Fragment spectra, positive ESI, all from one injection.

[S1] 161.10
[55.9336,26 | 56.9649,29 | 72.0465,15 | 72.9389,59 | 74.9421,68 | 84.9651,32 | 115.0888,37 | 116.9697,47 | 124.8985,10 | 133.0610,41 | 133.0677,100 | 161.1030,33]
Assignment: Reads as inorganic or metal-containing ion. A better scan would help confirm this. Estimated probability 0.78. Eluted at 4.1 min.

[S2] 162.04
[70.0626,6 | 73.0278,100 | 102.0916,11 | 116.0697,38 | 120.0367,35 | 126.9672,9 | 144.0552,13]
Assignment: No annotation. Eluted at 4.1 min.

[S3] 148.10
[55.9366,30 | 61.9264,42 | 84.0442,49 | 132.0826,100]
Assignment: Reads as inorganic or metal-containing ion. A better scan would help confirm this. Estimated probability 0.78. Eluted at 4.1 min.

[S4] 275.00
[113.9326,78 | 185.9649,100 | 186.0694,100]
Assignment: Reads as inorganic or metal-containing ion. A better scan would help confirm this. Estimated probability 0.78. Eluted at 4.1 min.

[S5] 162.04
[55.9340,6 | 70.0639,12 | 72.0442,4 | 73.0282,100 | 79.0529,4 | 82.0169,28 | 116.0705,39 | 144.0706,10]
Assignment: Small ions: 73.0282 C3H5O2+. Eluted at 4.1 min.

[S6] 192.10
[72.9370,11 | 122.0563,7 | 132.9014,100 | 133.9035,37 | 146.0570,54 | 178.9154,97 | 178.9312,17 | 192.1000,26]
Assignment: Reads as inorganic or metal-containing ion. Estimated probability 0.80. Eluted at 4.1 min.

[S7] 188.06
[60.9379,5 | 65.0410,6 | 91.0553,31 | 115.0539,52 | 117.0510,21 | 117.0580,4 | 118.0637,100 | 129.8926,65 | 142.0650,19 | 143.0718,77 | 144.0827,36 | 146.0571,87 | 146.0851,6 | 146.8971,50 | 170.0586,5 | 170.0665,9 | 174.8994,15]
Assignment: Reads as inorganic or metal-containing ion. A better scan would help confirm this. Estimated probability 0.78. Eluted at 4.1 min.

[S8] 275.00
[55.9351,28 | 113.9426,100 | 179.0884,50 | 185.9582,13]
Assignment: Reads as inorganic or metal-containing ion. A better scan would help confirm this. Estimated probability 0.78. Eluted at 4.1 min.

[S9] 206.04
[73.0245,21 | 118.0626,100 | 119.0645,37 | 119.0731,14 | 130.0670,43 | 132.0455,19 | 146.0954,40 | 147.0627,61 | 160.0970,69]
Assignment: Reads as siloxane background ion. A better scan would help confirm this. Estimated probability 0.93. Eluted at 4.1 min.

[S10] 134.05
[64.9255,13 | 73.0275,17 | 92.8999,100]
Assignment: Reads as inorganic or metal-containing ion. A better scan would help confirm this. Estimated probability 0.78. Eluted at 4.1 min.

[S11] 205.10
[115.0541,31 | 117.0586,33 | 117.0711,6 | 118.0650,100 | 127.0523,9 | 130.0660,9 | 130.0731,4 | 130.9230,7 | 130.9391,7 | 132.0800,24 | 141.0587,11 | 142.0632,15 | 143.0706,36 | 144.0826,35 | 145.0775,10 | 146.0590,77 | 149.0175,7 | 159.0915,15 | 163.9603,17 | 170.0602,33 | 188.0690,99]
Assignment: Small ions: 115.0541 C9H7+. Eluted at 4.1 min.

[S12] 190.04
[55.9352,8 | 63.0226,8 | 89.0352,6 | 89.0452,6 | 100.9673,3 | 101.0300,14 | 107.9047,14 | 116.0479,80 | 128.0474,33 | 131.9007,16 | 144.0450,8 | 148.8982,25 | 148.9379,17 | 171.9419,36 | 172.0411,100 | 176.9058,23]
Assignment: Reads as inorganic or metal-containing ion. A better scan would help confirm this. Estimated probability 0.78. Eluted at 4.1 min.

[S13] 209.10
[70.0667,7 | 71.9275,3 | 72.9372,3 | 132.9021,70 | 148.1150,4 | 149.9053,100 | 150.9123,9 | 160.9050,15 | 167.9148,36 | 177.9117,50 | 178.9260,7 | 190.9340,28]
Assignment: Reads as inorganic or metal-containing ion. Estimated probability 0.80. Eluted at 4.1 min.

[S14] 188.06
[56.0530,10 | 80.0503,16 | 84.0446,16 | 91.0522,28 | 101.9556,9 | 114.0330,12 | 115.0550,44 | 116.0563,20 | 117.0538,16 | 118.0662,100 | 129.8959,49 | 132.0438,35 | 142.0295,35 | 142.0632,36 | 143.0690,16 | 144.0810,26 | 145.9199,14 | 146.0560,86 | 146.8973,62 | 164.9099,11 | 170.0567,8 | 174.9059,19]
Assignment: Reads as inorganic or metal-containing ion. A better scan would help confirm this. Estimated probability 0.78. Eluted at 4.2 min.

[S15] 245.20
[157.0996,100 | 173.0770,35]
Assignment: Reads as inorganic or metal-containing ion. A better scan would help confirm this. Estimated probability 0.78. Eluted at 4.1 min.

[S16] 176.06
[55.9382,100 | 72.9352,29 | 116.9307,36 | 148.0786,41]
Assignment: Reads as inorganic or metal-containing ion. A better scan would help confirm this. Estimated probability 0.78. Eluted at 4.1 min.

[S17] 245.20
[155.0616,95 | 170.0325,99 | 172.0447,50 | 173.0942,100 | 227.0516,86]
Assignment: Reads as inorganic or metal-containing ion. A better scan would help confirm this. Estimated probability 0.78. Eluted at 4.1 min.

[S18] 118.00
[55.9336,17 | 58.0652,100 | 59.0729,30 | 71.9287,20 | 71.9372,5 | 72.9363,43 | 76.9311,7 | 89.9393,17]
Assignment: Reads as inorganic or metal-containing ion. Estimated probability 0.80. Eluted at 4.1 min.

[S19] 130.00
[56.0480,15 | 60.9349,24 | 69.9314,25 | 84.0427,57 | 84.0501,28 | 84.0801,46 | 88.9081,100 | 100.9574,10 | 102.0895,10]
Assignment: Reads as inorganic or metal-containing ion. A better scan would help confirm this. Estimated probability 0.78. Eluted at 4.1 min.

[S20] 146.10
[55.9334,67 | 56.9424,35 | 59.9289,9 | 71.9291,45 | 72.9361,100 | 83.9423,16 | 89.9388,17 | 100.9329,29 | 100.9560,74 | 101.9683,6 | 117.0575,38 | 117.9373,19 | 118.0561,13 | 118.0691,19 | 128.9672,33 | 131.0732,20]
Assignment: Reads as inorganic or metal-containing ion. Estimated probability 0.80. Eluted at 4.1 min.

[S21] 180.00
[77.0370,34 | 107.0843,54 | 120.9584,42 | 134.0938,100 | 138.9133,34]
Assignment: Reads as inorganic or metal-containing ion. A better scan would help confirm this. Estimated probability 0.78. Eluted at 4.1 min.

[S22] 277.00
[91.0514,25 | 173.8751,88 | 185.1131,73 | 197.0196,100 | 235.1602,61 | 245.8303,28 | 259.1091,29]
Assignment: Reads as inorganic or metal-containing ion. A better scan would help confirm this. Estimated probability 0.78. Eluted at 4.1 min.

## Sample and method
Source: Mus musculus
Acquired on: ABI Sciex 5600 TripleTOF
Sample: treatment: none (chow diet); genotype: Ahr heterozygous (Ahr+/-); material: serum; chromatography: Reversed phase; ACQUITY UPLC BEH C18 (100 x 2.1mm,1.7um)
Project: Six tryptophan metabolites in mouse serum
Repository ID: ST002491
